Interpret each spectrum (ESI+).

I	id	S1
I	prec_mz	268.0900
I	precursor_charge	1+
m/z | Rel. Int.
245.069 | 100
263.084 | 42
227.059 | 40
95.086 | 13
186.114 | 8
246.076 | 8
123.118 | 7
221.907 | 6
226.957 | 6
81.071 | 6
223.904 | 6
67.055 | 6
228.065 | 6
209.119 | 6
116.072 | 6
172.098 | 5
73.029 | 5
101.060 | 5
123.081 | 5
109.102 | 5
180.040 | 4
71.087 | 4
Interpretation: By mass alone: 116.072 C5H10NO2+, 101.060 C5H9O2+, 73.029 C3H5O2+, 67.055 C5H7+. No formula scored well. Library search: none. Retention time: 2.6 min.

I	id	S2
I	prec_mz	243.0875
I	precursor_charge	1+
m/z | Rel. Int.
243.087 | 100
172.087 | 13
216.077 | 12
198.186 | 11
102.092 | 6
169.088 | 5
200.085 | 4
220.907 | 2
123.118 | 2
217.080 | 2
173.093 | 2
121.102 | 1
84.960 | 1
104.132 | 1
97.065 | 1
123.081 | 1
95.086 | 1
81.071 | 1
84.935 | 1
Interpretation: lumichrome, Cc1cc2nc3[nH]c(=O)[nH]c(=O)c3nc2cc1C; C12H10N4O2, [M+H]+. No standard was run. Retention time: 2.6 min.

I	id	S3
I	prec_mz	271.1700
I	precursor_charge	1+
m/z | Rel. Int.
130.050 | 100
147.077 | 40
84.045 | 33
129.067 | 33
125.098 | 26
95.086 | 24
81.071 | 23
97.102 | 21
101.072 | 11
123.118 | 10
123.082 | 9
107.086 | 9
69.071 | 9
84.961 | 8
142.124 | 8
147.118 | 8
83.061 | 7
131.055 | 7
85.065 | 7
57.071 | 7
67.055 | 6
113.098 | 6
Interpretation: By mass alone: 107.086 C8H11+, 97.102 C7H13+, 95.086 C7H11+, 85.065 C5H9O+, 83.061 C4H7N2+, 81.071 C6H9+, 69.071 C5H9+, 67.055 C5H7+, 57.071 C4H9+. No formula scored well. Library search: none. Retention time: 2.6 min.

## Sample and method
Source: Homo sapiens
MS platform: Q Exactive
Preparation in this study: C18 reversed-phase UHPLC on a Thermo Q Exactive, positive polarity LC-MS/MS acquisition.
Method: C18 RP-UHPLC, positive mode, Q Exactive
Material: blood plasma
Title: ONR HumanStudy
Accession: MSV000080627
